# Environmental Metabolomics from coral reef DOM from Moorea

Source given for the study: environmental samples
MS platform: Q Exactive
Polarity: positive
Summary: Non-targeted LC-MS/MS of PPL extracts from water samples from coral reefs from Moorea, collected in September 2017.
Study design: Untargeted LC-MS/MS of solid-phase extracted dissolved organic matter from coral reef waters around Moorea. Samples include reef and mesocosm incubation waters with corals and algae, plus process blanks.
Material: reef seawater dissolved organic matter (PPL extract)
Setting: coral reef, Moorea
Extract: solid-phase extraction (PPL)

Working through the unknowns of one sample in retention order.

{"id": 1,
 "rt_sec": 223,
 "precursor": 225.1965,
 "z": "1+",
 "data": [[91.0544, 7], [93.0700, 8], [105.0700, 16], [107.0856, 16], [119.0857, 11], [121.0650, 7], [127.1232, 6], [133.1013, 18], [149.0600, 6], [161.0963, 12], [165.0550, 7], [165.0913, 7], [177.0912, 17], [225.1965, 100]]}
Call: Best ion formula, uncertain: C13H25N2O+. The call may need more than this one scan. Confidence 0.78.
Structure candidates for C13H24N2O [M+H]+, most likely first: Dicyclohexylurea, O=C(NC1CCCCC1)NC1CCCCC1, p=34% | not listed, p=66%
Fragment ions: 91.0544 C7H7+ | 93.0700 C7H9+ | 105.0700 C8H9+ | 107.0856 C8H11+ | 119.0857 C9H11+ | 121.0650 C8H9O+ | 127.1232 C7H15N2+ (C6H10O lost) | 133.1013 C10H13+ (C3H12N2O lost) | 225.1965 precursor

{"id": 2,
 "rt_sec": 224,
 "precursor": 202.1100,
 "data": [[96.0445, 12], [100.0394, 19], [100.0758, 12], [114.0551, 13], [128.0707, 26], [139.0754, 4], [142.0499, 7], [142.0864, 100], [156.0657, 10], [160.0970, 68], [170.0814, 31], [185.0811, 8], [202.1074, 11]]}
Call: C9H16NO4+; most likely C9H15NO4 as [M+H]+. No structure assigned. Confidence 0.86.
Fragment ions: 96.0445 C5H6NO+ | 100.0394 C4H6NO2+ | 100.0758 C5H10NO+ | 114.0551 C5H8NO2+ (C4H8O2 lost) | 128.0707 C6H10NO2+ (C3H6O2 lost) | 139.0754 C8H11O2+ (CH5NO2 lost) | 142.0499 C6H8NO3+ (C3H8O lost) | 142.0864 C7H12NO2+ (C2H4O2 lost) | 156.0657 C7H10NO3+ (C2H6O lost) | 160.0970 C7H14NO3+ (C2H2O lost) | 170.0814 C8H12NO3+ (CH4O lost) | 185.0811 C9H13O4+ (NH3 lost) | 202.1074 precursor

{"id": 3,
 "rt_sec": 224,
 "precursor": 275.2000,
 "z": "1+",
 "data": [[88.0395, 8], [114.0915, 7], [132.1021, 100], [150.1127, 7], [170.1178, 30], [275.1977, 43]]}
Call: No annotation.
